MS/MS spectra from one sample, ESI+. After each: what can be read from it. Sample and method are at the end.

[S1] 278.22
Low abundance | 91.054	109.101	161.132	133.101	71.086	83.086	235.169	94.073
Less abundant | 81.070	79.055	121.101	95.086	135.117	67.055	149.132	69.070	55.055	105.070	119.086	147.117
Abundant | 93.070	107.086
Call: Ion formula probably C18H29O2+. What was isolated is the M+1 isotope of that ion. (p = 0.85). Retention 355 s.

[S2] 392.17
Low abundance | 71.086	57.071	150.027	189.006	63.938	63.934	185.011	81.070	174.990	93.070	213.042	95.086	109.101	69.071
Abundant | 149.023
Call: Likely metal adduct ion. A better scan would help confirm this. (p = 0.75). Retention 355 s.

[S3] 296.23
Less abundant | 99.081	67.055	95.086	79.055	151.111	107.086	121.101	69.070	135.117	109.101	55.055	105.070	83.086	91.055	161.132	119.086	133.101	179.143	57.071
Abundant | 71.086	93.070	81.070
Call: Tentatively the lipid FA 18:3;O (C18H30O3, [M+H]+). What was isolated is the M+1 isotope of that ion. (p = 0.52). Retention 355 s.

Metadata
Organism: Euphorbiaceae
Acquired on: Q-Exactive Plus
Preparation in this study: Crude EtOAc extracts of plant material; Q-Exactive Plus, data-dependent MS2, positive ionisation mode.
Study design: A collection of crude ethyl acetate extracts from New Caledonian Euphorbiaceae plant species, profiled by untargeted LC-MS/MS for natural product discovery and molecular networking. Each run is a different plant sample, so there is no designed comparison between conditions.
Extract: ethyl acetate
Method: Q-Exactive Plus, ddMS2, positive mode
Setting: New Caledonia
Material: plant crude extract
Project: New Caledonian Euphorbiaceae part1
